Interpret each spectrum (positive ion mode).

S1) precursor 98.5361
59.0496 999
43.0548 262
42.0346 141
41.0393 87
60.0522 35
Formula: undetermined. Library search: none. tR 11.0 min.

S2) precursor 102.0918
43.0551 999 C3H7+
42.0348 449 C2H4N+
41.0392 194 C3H5+
61.0093 117
44.0580 30
Tentative composition C5H12NO+. (p = 0.87). tR 0.6 min.

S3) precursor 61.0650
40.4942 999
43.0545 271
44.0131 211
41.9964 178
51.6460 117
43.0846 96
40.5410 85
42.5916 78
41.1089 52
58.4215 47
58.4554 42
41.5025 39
C3H9O+; most likely C3H8O as [M+H]+. No structure assigned. Some main peaks are unassigned, so the spectrum may be mixed. tR 15.4 min.

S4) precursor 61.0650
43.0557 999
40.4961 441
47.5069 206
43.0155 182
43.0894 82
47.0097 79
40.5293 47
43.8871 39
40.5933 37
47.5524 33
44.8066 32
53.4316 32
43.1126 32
Ion formula C3H9O+; adduct and structure open. This scan alone may not settle the call. tR 17.2 min.

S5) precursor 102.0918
43.0550 999 C3H7+
42.0344 457 C2H4N+
41.0392 201 C3H5+
64.0157 122
61.0076 46
44.0583 36
Tentative composition C5H12NO+. (p = 0.87). tR 29.0 min.

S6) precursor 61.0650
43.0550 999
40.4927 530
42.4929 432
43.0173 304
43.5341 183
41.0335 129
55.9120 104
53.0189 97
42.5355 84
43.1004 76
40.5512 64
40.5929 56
Ion formula C3H9O+; adduct and structure open. This scan alone may not settle the call. tR 10.5 min.

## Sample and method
Organism: Fraxinus excelsior
Acquired on: 6520 Q-TOF LC/MS (Agilent)
Health: high susceptibility to ash dieback
Material: leaf
Extract: 80% methanol
Genotype: tree genotype H
Project: MetaboLights MTBLS372 - GNPS Metabolomic profiling of Fraxinus excelsior genotypes tolerant or susceptible to ash dieback disease reveals changes in iridoid glycosides
Tags: Fraxinus excelsior
